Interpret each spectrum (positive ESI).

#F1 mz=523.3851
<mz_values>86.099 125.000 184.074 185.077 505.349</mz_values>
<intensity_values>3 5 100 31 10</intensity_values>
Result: Tentatively the lipid LPC O-18:2 (C26H52NO6P, [M+NH4]+). It comes off at 1.7 min.
Assigned peaks: 125.000 C2H6O4P+; 184.074 C5H15NO4P+

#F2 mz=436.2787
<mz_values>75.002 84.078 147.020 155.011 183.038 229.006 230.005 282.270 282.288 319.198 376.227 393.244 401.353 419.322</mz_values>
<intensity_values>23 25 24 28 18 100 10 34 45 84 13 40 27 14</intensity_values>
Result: Ion formula probably C21H43NO6P+. This ion alone may not settle the call. It comes off at 1.8 min.

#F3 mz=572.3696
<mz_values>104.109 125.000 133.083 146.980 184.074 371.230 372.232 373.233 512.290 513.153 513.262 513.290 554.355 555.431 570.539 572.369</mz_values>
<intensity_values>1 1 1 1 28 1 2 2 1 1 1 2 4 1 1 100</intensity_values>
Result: Ion formula probably C30H55NO7P+. It comes off at 1.8 min.
Assigned peaks: 125.000 C2H6O4P+; 184.074 C5H15NO4P+; 372.232 C19H35NO4P+; 373.233 C16H38O7P+ (C14H17N lost); 572.369 C30H55NO7P+ precursor

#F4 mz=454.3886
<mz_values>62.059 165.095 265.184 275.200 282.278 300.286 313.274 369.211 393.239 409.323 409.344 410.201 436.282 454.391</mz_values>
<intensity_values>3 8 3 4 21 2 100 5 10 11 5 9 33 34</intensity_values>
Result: Ion formula probably C27H52NO4+. This spectrum alone may not be enough to confirm it. It comes off at 2.0 min.
Assigned peaks: 282.278 C18H36NO+ (C9H16O3 lost); 313.274 C19H37O3+ (C8H15NO lost); 454.391 C27H52NO4+ precursor

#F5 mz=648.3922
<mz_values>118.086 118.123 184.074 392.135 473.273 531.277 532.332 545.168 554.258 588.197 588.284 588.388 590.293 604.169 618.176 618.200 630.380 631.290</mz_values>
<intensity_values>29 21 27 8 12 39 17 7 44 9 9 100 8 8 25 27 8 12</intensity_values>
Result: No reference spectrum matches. No confident formula. Small ions: 118.123 C6H16NO+, 118.086 C5H12NO2+. It comes off at 2.2 min.

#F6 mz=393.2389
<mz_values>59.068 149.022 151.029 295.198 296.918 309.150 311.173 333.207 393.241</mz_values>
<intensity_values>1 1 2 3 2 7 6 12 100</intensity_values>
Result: Composition C21H38KO4+; not identified further. This ion alone may not settle the call. It comes off at 2.2 min.

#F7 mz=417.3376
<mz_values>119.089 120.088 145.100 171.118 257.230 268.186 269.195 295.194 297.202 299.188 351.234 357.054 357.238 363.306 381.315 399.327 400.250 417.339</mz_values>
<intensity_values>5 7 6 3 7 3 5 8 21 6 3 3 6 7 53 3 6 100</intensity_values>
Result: Likely formula C27H44O3 ([M+H]+, ion C27H45O3+). It comes off at 2.3 min.

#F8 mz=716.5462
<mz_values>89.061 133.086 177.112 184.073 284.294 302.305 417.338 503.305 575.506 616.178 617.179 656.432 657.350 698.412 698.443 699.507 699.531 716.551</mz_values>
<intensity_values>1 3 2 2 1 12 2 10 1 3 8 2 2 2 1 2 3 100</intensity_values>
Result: Ion formula probably C36H78NO12+. This spectrum alone may not be enough to confirm it. It comes off at 2.3 min.
Assigned peaks: 89.061 C4H9O2+; 133.086 C6H13O3+; 177.112 C8H17O4+; 184.073 C9H12O4+•; 284.294 C18H38NO+; 302.305 C18H40NO2+; 503.305 C22H47O12+; 699.531 C36H75O12+ (NH3 lost); 716.551 C36H78NO12+ precursor

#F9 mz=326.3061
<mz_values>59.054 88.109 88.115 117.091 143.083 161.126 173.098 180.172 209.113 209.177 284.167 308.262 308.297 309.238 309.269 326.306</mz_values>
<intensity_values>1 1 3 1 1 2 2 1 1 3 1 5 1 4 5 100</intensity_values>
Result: Ion formula probably C20H40NO2+. It comes off at 2.7 min.

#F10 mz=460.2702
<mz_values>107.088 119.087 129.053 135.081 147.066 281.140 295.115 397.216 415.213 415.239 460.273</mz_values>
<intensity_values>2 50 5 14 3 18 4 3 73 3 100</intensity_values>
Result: Ion formula probably C26H38NO6+. It comes off at 2.8 min.
Assigned peaks: 135.081 C9H11O+; 281.140 C15H21O5+ (C11H17NO lost); 415.213 C24H31O6+ (C2H7N lost); 460.273 C26H38NO6+ precursor

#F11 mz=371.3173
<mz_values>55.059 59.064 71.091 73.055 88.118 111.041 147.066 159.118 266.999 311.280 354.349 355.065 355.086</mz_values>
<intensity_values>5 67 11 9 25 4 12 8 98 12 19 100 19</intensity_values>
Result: Reads as siloxane background ion. It comes off at 2.8 min.

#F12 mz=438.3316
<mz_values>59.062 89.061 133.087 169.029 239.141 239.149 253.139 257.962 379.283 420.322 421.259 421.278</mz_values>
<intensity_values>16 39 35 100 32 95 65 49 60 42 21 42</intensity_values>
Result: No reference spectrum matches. No confident formula. Precursor loses H2O to 420.322. Small ions: 133.087 C6H13O3+. Commonly read as 133.087 (polyethylene glycol unit), though other structures fit. It comes off at 2.9 min.

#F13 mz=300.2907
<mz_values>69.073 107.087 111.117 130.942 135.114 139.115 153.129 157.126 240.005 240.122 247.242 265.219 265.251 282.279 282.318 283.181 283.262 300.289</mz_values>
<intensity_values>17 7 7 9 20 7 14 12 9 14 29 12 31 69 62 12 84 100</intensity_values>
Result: Composition C18H38NO2+; not identified further. It comes off at 3.0 min.

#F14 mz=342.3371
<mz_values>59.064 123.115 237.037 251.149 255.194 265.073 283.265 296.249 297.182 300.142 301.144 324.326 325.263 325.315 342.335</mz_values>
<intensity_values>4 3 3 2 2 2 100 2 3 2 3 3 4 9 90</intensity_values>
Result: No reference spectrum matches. Tentative formulas, best first: C21H44NO2+ 0.77. The first would be C21H43NO2 as [M+H]+. Precursor loses C3H9N to 283.265. It comes off at 3.0 min.

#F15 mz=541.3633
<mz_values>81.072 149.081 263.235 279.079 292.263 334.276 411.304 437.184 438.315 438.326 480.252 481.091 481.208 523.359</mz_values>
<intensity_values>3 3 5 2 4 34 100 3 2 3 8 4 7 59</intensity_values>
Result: Likely formula C29H52N2O5S ([M+H]+, ion C29H53N2O5S+). It comes off at 3.0 min.
Assigned peaks: 411.304 C23H43N2O2S+ (C6H10O3 lost); 523.359 C29H51N2O4S+ (H2O lost)
Possible structures for C29H52N2O5S [M+H]+ (probability): CCCCCC=CCC=CCCCCCCCC(=O)SCCNC(=O)CCNC(=O)C(O)C(C)(C)CO (in silico) 0.20; none of these 0.80

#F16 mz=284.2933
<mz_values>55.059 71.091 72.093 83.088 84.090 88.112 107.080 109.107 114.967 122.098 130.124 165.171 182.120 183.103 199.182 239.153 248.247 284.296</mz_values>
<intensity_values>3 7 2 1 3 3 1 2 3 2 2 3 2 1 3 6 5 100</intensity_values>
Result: Ion formula probably C18H38NO+. This scan alone may not settle the call. It comes off at 3.0 min.

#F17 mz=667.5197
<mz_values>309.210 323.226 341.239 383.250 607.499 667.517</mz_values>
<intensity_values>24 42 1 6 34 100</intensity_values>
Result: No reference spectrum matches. Tentative formulas, best first: C45H67N2O2+ 0.09. Precursor loses C2H4O2 to 607.499. It comes off at 3.2 min.

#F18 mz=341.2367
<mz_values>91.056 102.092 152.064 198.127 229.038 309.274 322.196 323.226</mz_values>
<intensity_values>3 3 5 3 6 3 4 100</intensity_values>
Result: Reads as calcium adduct ion (CaC18H37O3+). It comes off at 3.2 min.

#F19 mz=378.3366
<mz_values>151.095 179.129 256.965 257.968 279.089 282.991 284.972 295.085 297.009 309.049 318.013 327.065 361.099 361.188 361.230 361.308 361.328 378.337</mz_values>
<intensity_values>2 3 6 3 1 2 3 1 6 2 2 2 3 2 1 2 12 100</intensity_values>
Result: Ion formula probably C24H44NO2+. It comes off at 3.3 min.

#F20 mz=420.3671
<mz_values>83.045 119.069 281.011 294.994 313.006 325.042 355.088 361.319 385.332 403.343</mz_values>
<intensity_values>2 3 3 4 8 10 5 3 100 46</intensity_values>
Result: Ion formula probably C23H50NO5+. This ion alone may not settle the call. It comes off at 3.5 min.
Assigned peaks: 385.332 C23H45O4+ (H2O + NH3 lost); 403.343 C23H47O5+ (NH3 lost)

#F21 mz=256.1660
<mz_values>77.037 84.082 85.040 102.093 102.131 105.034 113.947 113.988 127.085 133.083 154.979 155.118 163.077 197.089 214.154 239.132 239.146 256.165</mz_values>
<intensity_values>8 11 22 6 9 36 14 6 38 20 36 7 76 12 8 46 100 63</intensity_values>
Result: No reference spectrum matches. No confident formula. Small ions: 85.040 C3H5N2O+, 84.082 C5H10N+. It comes off at 3.5 min.

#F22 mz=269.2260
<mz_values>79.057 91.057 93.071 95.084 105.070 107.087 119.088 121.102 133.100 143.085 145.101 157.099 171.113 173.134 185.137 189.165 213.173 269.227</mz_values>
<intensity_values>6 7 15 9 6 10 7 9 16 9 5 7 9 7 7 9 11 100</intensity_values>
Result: Composition C20H29+; not identified further. It comes off at 3.6 min.

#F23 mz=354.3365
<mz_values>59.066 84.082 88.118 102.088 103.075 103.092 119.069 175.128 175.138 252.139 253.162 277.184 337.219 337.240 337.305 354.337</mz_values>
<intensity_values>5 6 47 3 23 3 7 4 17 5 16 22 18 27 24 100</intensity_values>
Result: Ion formula probably C22H44NO2+. This scan alone may not settle the call. It comes off at 3.7 min.

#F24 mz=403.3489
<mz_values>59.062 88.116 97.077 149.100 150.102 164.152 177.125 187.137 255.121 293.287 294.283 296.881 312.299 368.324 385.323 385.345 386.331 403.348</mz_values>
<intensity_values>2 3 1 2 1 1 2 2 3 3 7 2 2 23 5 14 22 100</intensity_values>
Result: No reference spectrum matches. No confident formula. Small ions: 150.102 C8H12N3+, 97.077 C5H9N2+. It comes off at 3.8 min.

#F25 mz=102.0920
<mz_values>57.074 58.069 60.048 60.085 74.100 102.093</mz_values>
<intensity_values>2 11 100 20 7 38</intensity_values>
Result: Ion formula probably C5H12NO+. It comes off at 3.8 min.

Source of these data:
Method: positive mode
Run type: pooled QC
Study: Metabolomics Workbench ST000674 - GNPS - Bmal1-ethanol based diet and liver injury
Keywords: Metabolomics Workbench, ST000674, MS analysis
Repository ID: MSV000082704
